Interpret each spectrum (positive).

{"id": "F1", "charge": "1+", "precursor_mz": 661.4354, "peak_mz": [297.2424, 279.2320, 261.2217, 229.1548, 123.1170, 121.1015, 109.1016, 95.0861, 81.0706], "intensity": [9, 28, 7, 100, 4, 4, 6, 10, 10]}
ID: Low-mass fragments fit 109.1016 C8H13+, 95.0861 C7H11+, 81.0706 C6H9+. Tentative formulas, best first: C44H57N2O3+ (97% of fragment height). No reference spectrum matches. RT = 9.4 min

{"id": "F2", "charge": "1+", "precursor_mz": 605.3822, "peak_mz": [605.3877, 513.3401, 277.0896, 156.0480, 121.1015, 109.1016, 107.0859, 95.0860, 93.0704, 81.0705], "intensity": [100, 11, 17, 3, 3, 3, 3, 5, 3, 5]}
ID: Low-mass fragments fit 121.1015 C9H13+, 109.1016 C8H13+, 107.0859 C8H11+, 95.0860 C7H11+, 93.0704 C7H9+, 81.0705 C6H9+. No confident formula. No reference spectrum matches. RT = 9.4 min

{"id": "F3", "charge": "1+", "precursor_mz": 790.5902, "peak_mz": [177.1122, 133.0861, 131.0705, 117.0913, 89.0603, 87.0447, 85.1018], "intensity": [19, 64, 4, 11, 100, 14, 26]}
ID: Likely formula C39H80O14 ([M+NH4]+, ion C39H84NO14+). (p = 0.84). RT = 9.7 min.
Ranked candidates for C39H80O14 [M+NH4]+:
- CCCCCCCCCCCCCOCCOCCOCCOCCOCCOCCOCCOCCOCCOCCOCCOCCOCCO (0.45)
- CC(C)CCCCCCCCCCOCCOCCOCCOCCOCCOCCOCCOCCOCCOCCOCCOCCOCCO (0.05)
- none of these (0.50)
Fragment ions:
- 177.1122 C8H17O4+
- 133.0861 C6H13O3+
- 131.0705 C6H11O3+
- 117.0913 C6H13O2+
- 89.0603 C4H9O2+
- 87.0447 C4H7O2+
- 85.1018 C6H13+

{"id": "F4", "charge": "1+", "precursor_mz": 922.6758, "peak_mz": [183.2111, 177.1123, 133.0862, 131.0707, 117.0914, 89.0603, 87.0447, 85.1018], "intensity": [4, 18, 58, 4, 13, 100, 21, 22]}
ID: Low-mass fragments fit 133.0862 C6H13O3+, 117.0914 C6H13O2+, 89.0603 C4H9O2+, 87.0447 C4H7O2+, 85.1018 C6H13+. Often a marker: 133.0862 (polyethylene glycol unit), 89.0603 (polyethylene glycol unit); isomers are possible. No confident formula. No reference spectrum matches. RT = 9.8 min

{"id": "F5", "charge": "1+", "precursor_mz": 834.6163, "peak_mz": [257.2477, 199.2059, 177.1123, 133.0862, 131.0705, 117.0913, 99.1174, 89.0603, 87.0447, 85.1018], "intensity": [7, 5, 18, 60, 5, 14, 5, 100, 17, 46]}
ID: [M+NH4]+ of C41H84O15; a weak lead is CCCCCCCCCCCCCOCCOCCOCCOCCOCCOCCOCCOCCOCCOCCOCCOCCOCCOCCO or something close to it. Class: Organooxygen compounds. (p = 0.51). RT = 9.9 min.
Ranked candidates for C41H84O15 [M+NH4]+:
- CCCCCCCCCCCCCOCCOCCOCCOCCOCCOCCOCCOCCOCCOCCOCCOCCOCCOCCO (0.37)
- CC(C)CCCCCCCCCCOCCOCCOCCOCCOCCOCCOCCOCCOCCOCCOCCOCCOCCOCCO (0.05)
- none of these (0.58)
Fragment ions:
- 257.2477 C16H33O2+
- 199.2059 C13H27O+
- 177.1123 C8H17O4+
- 133.0862 C6H13O3+
- 131.0705 C6H11O3+
- 117.0913 C6H13O2+
- 99.1174 C7H15+
- 89.0603 C4H9O2+
- 87.0447 C4H7O2+
- 85.1018 C6H13+

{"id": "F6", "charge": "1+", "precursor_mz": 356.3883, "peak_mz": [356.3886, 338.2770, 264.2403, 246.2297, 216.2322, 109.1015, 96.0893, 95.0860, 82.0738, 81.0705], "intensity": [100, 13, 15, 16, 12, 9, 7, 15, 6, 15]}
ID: Low-mass fragments fit 109.1015 C8H13+, 95.0860 C7H11+, 81.0705 C6H9+. No confident formula. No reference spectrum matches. RT = 10.0 min

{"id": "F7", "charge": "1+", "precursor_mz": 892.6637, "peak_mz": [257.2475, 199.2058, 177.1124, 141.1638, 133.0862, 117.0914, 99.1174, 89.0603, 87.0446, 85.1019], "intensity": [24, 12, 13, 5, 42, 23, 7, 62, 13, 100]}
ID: Low-mass fragments fit 141.1638 C10H21+, 133.0862 C6H13O3+, 117.0914 C6H13O2+, 99.1174 C7H15+, 89.0603 C4H9O2+, 87.0446 C4H7O2+, 85.1019 C6H13+. Often a marker: 133.0862 (polyethylene glycol unit), 89.0603 (polyethylene glycol unit); isomers are possible. No confident formula. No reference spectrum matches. RT = 10.0 min

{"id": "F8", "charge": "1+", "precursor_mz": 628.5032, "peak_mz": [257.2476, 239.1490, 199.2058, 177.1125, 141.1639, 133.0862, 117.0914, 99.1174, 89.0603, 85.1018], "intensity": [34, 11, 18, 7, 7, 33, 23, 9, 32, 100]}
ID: Likely formula C32H66O10 ([M+NH4]+, ion C32H70NO10+). (p = 0.82). RT = 10.2 min.
Ranked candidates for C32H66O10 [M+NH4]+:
- CCCCCCCCCCOCC(C)OCC(C)OCC(C)OCC(C)OCCOCCOCCOCCOCCO (in silico) (0.21)
- none of these (0.79)
Fragment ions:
- 257.2476 C16H33O2+
- 239.1490 C10H23O6+
- 199.2058 C13H27O+
- 177.1125 C8H17O4+
- 141.1639 C10H21+
- 133.0862 C6H13O3+
- 117.0914 C6H13O2+
- 99.1174 C7H15+
- 89.0603 C4H9O2+
- 85.1018 C6H13+

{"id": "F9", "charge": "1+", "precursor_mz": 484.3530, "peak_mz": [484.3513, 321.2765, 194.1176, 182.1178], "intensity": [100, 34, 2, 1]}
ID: Tentative formulas, best first: C29H46N3O3+ (93% of fragment height); C25H52NNaO4P+ (100% of fragment height). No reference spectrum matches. RT = 10.3 min

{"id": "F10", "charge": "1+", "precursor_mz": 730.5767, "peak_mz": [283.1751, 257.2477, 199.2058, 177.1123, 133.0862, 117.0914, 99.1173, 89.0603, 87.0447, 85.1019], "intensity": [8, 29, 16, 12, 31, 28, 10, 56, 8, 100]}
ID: Low-mass fragments fit 133.0862 C6H13O3+, 117.0914 C6H13O2+, 99.1173 C7H15+, 89.0603 C4H9O2+, 87.0447 C4H7O2+, 85.1019 C6H13+. Often a marker: 133.0862 (polyethylene glycol unit), 89.0603 (polyethylene glycol unit); isomers are possible. No confident formula. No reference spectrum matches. RT = 10.3 min

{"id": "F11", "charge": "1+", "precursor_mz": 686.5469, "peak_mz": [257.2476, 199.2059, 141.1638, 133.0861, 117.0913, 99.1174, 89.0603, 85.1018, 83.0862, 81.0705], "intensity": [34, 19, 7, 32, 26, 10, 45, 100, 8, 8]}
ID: Low-mass fragments fit 141.1638 C10H21+, 133.0861 C6H13O3+, 117.0913 C6H13O2+, 99.1174 C7H15+, 89.0603 C4H9O2+, 85.1018 C6H13+, 83.0862 C6H11+, 81.0705 C6H9+. Often a marker: 133.0861 (polyethylene glycol unit), 89.0603 (polyethylene glycol unit); isomers are possible. No confident formula. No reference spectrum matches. RT = 10.3 min

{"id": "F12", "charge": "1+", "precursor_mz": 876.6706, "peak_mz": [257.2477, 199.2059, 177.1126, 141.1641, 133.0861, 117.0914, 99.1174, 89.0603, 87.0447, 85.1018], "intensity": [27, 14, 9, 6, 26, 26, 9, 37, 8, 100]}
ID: Low-mass fragments fit 141.1641 C10H21+, 133.0861 C6H13O3+, 117.0914 C6H13O2+, 99.1174 C7H15+, 89.0603 C4H9O2+, 87.0447 C4H7O2+, 85.1018 C6H13+. Often a marker: 133.0861 (polyethylene glycol unit), 89.0603 (polyethylene glycol unit); isomers are possible. No confident formula. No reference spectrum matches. RT = 10.4 min

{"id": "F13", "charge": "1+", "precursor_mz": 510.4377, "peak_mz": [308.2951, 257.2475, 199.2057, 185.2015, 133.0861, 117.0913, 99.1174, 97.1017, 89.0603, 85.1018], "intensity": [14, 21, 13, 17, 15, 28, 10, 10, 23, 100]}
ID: Low-mass fragments fit 133.0861 C6H13O3+, 117.0913 C6H13O2+, 99.1174 C7H15+, 97.1017 C7H13+, 89.0603 C4H9O2+, 85.1018 C6H13+. Often a marker: 89.0603 (polyethylene glycol unit); isomers are possible. No confident formula. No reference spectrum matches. RT = 10.5 min

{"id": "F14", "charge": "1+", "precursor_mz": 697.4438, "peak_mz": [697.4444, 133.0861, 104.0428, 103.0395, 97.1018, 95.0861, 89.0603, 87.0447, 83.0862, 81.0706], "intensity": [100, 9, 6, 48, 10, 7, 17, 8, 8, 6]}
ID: Low-mass fragments fit 133.0861 C6H13O3+, 103.0395 C4H7O3+, 97.1018 C7H13+, 95.0861 C7H11+, 89.0603 C4H9O2+, 87.0447 C4H7O2+, 83.0862 C6H11+, 81.0706 C6H9+. Often a marker: 133.0861 (polyethylene glycol unit), 89.0603 (polyethylene glycol unit); isomers are possible. No confident formula. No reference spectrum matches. RT = 10.6 min

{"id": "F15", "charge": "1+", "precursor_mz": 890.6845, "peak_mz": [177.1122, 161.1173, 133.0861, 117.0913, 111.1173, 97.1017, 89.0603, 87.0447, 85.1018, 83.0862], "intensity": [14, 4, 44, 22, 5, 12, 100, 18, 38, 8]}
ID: Low-mass fragments fit 133.0861 C6H13O3+, 117.0913 C6H13O2+, 111.1173 C8H15+, 97.1017 C7H13+, 89.0603 C4H9O2+, 87.0447 C4H7O2+, 85.1018 C6H13+, 83.0862 C6H11+. Often a marker: 133.0861 (polyethylene glycol unit), 89.0603 (polyethylene glycol unit); isomers are possible. No confident formula. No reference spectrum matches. RT = 10.7 min

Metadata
Organism: Mus musculus
Instrument: Q Exactive
Study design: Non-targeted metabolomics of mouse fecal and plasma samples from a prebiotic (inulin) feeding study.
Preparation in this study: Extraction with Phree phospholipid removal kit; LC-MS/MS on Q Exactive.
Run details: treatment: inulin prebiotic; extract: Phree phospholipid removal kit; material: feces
Project: Plasma and Fecal Samples
